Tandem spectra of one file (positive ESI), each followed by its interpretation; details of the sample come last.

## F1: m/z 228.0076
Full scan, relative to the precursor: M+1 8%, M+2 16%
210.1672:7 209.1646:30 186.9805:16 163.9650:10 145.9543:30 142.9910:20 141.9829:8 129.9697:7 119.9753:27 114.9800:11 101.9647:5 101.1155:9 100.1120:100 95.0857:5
Unassigned. Elutes at 441 s. CE 30.

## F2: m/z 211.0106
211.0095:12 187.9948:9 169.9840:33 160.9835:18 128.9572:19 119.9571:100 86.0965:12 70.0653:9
Reads as inorganic or metal-containing ion. (p = 0.65). Elutes at 442 s. CE 30.

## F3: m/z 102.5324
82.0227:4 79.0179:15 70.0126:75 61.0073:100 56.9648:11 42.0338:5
Not annotated. The spectrum may be mixed. Elutes at 443 s. CE 30.

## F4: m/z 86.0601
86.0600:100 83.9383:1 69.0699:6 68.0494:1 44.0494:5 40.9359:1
The ion is C4H8NO+. The spectrum may be mixed. Elutes at 468 s. CE 30.

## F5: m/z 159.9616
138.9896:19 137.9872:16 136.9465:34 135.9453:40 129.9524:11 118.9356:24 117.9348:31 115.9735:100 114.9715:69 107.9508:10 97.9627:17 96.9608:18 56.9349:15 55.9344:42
Reads as inorganic or metal-containing ion. (p = 0.80) The spectrum may be mixed. Elutes at 470 s. CE 30.

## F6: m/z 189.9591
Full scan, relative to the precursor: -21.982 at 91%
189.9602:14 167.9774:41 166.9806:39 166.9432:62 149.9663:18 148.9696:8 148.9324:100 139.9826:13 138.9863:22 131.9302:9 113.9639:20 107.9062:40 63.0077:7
Reads as inorganic or metal-containing ion. (p = 0.80). Elutes at 471 s. CE 30.

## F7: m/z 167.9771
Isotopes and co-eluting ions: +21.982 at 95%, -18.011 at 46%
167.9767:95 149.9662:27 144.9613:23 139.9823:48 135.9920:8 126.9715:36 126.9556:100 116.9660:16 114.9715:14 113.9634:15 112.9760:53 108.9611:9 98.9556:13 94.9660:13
Reads as inorganic or metal-containing ion. (p = 0.80). Elutes at 472 s. CE 30.

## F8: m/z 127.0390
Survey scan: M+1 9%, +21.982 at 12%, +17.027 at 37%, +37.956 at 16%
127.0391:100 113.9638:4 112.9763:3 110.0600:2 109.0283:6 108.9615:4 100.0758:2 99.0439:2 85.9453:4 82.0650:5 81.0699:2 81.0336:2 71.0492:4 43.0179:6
The ion is C6H7O3+. Elutes at 478 s. CE 30.

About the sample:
Source: Lacticaseibacillus casei
Mass spectrometer: Thermo Orbitrap Exploris 120
Medium: MRS
Method: positive ion mode, reversed phase
Time: 2 hours
Material: bacterial cells
Dose: 1.5 mM
Treatment: hydrogen peroxide oxidative stress
Genotype: wild type
Project: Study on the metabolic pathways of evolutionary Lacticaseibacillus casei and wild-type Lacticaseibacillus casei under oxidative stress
